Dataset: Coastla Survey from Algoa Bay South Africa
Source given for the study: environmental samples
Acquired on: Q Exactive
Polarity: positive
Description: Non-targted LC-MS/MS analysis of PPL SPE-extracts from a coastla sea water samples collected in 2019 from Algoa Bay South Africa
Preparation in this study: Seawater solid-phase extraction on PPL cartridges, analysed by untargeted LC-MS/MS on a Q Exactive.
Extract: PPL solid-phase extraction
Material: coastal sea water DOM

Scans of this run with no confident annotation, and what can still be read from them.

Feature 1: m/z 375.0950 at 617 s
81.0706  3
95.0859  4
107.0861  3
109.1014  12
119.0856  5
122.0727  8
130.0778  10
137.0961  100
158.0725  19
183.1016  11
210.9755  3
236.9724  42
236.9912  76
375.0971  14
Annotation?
Fragments with one fitting formula: 137.0961 C9H13O+, 109.1014 C8H13+.

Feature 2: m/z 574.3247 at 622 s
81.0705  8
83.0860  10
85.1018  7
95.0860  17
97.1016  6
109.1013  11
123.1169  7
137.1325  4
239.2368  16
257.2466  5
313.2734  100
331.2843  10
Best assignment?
Assigned ions: 331.2843 C19H39O4+, 313.2734 C19H37O3+, 239.2368 C16H31O+, 109.1013 C8H13+, 95.0860 C7H11+, 83.0860 C6H11+. Tentatively the lipid SQMG 16:0 (C25H48O11S, [M+NH4]+).

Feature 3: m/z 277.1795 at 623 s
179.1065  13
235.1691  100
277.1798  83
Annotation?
Neutral losses: C2H2O to 235.1691. Main product ions: 235.1691 C15H23O2+, 179.1065 C11H15O2+. Ion C17H25O3+, likely [M+H]+ of C17H24O3; structure open.
Structure candidates for C17H24O3 [M+H]+, most likely first: (3,6-ditert-butyl-2-formylphenyl) acetate, CC(=O)Oc1c(C(C)(C)C)ccc(C(C)(C)C)c1C=O 9% | (2,6-ditert-butyl-4-formylphenyl) acetate, CC(=O)Oc1c(C(C)(C)C)cc(C=O)cc1C(C)(C)C 4% | CC(=O)OC=C1C=C(C(C)(C)C)C(=O)C(C(C)(C)C)=C1 3% | something else 84%

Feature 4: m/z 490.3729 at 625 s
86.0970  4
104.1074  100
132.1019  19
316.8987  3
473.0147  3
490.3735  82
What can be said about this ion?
Main product ions: 132.1019 C6H14NO2+, 104.1074 C5H14NO+. [M+H]+ of C26H51NO7; probably LDGCC 16:0, CCCCCCCCCCCCCCCC(=O)OCC(O)COC(OCC[N+](C)(C)C)C(=O)[O-] or a near isomer.
Structure candidates for C26H51NO7 [M+H]+, most likely first: LDGCC 16:0, CCCCCCCCCCCCCCCC(=O)OCC(O)COC(OCC[N+](C)(C)C)C(=O)[O-] 82% | something else 18%

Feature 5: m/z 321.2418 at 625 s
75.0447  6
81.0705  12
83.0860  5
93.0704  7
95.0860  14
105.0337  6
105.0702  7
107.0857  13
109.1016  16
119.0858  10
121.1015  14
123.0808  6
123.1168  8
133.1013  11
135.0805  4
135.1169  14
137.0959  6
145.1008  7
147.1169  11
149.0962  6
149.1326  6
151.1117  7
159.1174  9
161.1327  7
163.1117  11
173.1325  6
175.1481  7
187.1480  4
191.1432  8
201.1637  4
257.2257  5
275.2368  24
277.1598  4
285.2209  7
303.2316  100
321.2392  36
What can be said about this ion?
Neutral losses: H2O to 303.2316, CH2O2 to 275.2368. Fragment formulas: 303.2316 C20H31O2+, 275.2368 C19H31O+, 135.1169 C10H15+, 121.1015 C9H13+, 109.1016 C8H13+, 95.0860 C7H11+. Tentatively 12,15-Epoxy-13,14-dimethyloctadeca-12,14,16-trienoic acid, CC=Cc1oc(CCCCCCCCCCC(=O)O)c(C)c1C or a related isomer (C20H32O3, [M+H]+).
Structure candidates for C20H32O3 [M+H]+, most likely first: 12,15-Epoxy-13,14-dimethyloctadeca-12,14,16-trienoic acid, CC=Cc1oc(CCCCCCCCCCC(=O)O)c(C)c1C 57% | 6-Oxocativic acid, CC1=CC(=O)C2C(C)(C)CCCC2(C)C1CCC(C)CC(=O)O 6% | something else 37%

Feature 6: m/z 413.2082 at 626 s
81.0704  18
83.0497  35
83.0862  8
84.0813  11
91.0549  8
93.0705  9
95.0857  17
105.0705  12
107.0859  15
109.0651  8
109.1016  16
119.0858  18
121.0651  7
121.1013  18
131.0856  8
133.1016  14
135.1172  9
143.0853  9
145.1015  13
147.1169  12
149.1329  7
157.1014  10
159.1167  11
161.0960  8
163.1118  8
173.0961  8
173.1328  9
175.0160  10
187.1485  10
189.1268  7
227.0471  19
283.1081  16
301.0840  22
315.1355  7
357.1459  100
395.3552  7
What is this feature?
Neutral losses: C4H8 to 357.1459. Fragments with one fitting formula: 121.1013 C9H13+, 83.0497 C5H7O+, 81.0704 C6H9+.

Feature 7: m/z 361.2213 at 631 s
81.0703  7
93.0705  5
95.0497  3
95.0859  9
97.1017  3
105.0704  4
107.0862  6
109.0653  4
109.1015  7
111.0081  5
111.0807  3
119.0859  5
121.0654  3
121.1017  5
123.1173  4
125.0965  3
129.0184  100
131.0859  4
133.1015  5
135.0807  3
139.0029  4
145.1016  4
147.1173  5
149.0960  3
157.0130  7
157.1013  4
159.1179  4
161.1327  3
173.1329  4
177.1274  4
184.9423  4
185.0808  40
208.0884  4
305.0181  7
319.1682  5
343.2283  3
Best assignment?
Main product ions: 185.0808 C9H13O4+, 157.0130 C6H5O5+, 129.0184 C5H5O4+, 109.1015 C8H13+, 95.0859 C7H11+, 81.0703 C6H9+. Tentatively Tributyl citrate, CCCCOC(=O)CC(O)(CC(=O)OCCCC)C(=O)OCCCC or a related isomer (C18H32O7, [M+H]+).

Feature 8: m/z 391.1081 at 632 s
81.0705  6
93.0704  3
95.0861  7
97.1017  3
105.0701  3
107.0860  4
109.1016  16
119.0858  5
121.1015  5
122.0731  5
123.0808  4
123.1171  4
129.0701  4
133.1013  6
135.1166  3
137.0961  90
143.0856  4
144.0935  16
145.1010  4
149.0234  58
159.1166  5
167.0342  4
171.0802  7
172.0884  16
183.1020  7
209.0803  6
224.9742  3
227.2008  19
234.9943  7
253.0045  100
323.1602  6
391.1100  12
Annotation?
Fragments with one fitting formula: 137.0961 C9H13O+, 109.1016 C8H13+, 95.0861 C7H11+. Formula candidates: C17H19N4O5S+ (score 0.11, explains 91%).

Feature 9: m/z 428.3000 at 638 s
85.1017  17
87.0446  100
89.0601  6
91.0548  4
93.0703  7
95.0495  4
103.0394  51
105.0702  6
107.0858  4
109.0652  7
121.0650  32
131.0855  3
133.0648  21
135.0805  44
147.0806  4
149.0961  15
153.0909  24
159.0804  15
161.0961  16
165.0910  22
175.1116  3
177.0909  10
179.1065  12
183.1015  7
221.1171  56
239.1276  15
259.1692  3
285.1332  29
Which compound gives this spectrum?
Assigned ions: 221.1171 C13H17O3+, 103.0394 C4H7O3+, 87.0446 C4H7O2+. Tentatively 2-[2-[2-[2-(4-nonylphenoxy)ethoxy]ethoxy]ethoxy]acetic acid, CCCCCCCCCc1ccc(OCCOCCOCCOCC(=O)O)cc1 or a related isomer (C23H38O6, [M+NH4]+).
Structure candidates for C23H38O6 [M+NH4]+, most likely first: 2-[2-[2-[2-(4-nonylphenoxy)ethoxy]ethoxy]ethoxy]acetic acid, CCCCCCCCCc1ccc(OCCOCCOCCOCC(=O)O)cc1 11% | CCC(C)CCC(CC)c1ccc(OCCOCCOCCOCC(=O)O)cc1 8% | something else 81%

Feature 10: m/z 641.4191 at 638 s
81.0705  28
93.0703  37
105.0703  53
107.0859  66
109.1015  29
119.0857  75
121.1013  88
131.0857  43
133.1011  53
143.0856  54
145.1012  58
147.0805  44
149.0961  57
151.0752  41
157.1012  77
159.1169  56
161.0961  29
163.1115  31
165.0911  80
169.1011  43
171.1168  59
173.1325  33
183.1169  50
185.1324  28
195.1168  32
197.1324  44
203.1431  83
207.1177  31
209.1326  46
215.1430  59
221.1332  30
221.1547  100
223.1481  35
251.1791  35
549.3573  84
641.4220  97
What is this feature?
Fragments: 549.3573 C35H49O5+, 221.1547 C14H21O2+, 203.1431 C14H19O+, 121.1013 C9H13+. The ion is C42H57O5+.
Structure candidates for C42H58O6 [M+H-H2O]+, most likely first: Fucoxanthin, CC(=O)OC1CC(C)(C)C(=C=CC(C)=CC=CC(C)=CC=CC=C(C)C=CC=C(C)C(=O)CC23OC2(C)CC(O)CC3(C)C)C(C)(O)C1 23% | something else 77%

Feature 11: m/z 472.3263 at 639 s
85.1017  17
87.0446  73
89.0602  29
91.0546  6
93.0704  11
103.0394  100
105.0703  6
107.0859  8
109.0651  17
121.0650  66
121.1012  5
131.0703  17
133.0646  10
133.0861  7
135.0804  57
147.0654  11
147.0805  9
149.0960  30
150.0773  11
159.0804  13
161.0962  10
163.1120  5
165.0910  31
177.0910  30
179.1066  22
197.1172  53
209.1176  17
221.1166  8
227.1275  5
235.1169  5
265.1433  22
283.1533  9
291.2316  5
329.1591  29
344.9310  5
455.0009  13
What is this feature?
Peaks explained: 197.1172 C11H17O3+, 165.0910 C10H13O2+, 135.0804 C9H11O+, 121.0650 C8H9O+, 103.0394 C4H7O3+, 87.0446 C4H7O2+. Tentatively CCCCCCCCCc1ccc(OCCOCCOCCOCCOCC(=O)O)cc1 or a related isomer (C25H42O7, [M+NH4]+).
Structure candidates for C25H42O7 [M+NH4]+, most likely first: CCCCCCCCCc1ccc(OCCOCCOCCOCCOCC(=O)O)cc1 21% | CCC(C)CCC(CC)c1ccc(OCCOCCOCCOCCOCC(=O)O)cc1 9% | CCCCCCC(C)(C)c1ccc(OCCOCCOCCOCCOCC(=O)O)cc1 (in silico) 5% | something else 65%

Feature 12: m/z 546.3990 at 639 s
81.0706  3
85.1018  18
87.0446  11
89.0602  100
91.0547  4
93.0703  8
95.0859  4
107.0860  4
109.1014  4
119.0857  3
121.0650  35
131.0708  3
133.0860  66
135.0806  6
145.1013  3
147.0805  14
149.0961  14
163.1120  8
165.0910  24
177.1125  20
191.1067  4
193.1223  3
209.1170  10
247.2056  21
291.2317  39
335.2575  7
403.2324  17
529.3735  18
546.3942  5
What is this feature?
Neutral losses: NH3 to 529.3735. Main product ions: 291.2317 C19H31O2+, 165.0910 C10H13O2+, 121.0650 C8H9O+. Tentatively CCCCCCCCCc1ccc(OCCOCCOCCOCCOCCOCCOCCO)cc1 or a related isomer (C29H52O8, [M+NH4]+).
Structure candidates for C29H52O8 [M+NH4]+, most likely first: CCCCCCCCCc1ccc(OCCOCCOCCOCCOCCOCCOCCO)cc1 22% | CCCCCCC(C)(C)c1ccc(OCCOCCOCCOCCOCCOCCOCCO)cc1 18% | something else 60%

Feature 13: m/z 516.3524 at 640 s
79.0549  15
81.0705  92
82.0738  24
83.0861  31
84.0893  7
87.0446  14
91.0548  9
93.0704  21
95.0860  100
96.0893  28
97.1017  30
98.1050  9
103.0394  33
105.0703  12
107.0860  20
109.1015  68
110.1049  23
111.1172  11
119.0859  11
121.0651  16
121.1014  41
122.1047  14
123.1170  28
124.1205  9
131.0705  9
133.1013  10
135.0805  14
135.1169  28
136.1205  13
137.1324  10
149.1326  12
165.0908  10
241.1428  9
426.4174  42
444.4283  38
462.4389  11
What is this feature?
Formula candidates: C27H50NO8+ (score 0.52, explains 72%). Assuming C27H50NO8+: peaks explained: 121.1014 C9H13+, 109.1015 C8H13+, 103.0394 C4H7O3+, 95.0860 C7H11+, 83.0861 C6H11+, 81.0705 C6H9+.

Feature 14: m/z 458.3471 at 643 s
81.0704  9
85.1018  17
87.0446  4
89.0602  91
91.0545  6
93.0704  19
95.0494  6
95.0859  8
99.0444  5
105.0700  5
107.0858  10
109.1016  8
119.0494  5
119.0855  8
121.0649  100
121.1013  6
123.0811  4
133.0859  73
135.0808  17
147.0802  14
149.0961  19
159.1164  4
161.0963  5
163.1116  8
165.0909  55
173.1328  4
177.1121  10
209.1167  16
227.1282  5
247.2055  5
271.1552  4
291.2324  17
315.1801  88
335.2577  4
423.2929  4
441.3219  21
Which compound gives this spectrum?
Neutral losses: NH3 to 441.3219. Fragments: 315.1801 C16H27O6+, 121.0649 C8H9O+. Tentatively CCCCCCCCCc1ccc(OCCOCCOCCOCCOCCO)cc1 or a related isomer (C25H44O6, [M+NH4]+).
Structure candidates for C25H44O6 [M+NH4]+, most likely first: CCCCCCC(C)(C)c1ccc(OCCOCCOCCOCCOCCO)cc1 28% | CCCCCCCCCc1ccc(OCCOCCOCCOCCOCCO)cc1 14% | something else 58%

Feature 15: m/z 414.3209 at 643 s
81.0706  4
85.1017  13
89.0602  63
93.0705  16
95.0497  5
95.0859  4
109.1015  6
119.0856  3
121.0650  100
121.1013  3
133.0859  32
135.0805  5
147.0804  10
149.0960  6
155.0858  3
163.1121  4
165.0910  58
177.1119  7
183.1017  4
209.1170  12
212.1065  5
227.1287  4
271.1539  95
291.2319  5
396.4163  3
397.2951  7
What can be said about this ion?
Main product ions: 271.1539 C14H23O5+, 209.1170 C12H17O3+, 165.0910 C10H13O2+, 121.0650 C8H9O+, 93.0705 C7H9+, 85.1017 C6H13+. Ion C23H44NO5+, likely [M+NH4]+ of C23H40O5; structure open.
Structure candidates for C23H40O5 [M+NH4]+, most likely first: CCCCCCC(C)(C)c1ccc(OCCOCCOCCOCCO)cc1 30% | something else 70%

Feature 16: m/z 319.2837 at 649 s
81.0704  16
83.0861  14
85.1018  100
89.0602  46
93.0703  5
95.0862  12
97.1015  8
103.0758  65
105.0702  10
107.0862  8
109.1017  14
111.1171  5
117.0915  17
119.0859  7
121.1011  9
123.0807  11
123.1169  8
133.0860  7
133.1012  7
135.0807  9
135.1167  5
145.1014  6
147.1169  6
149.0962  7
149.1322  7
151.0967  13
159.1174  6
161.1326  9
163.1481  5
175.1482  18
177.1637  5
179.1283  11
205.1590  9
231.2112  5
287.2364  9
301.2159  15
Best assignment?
Peaks explained: 175.1482 C13H19+, 103.0758 C5H11O2+, 85.1018 C6H13+. Tentatively Triethylene Glycol Monododecyl Ether, CCCCCCCCCCCCOCCOCCOCCO or a related isomer (C18H38O4, [M+H]+).
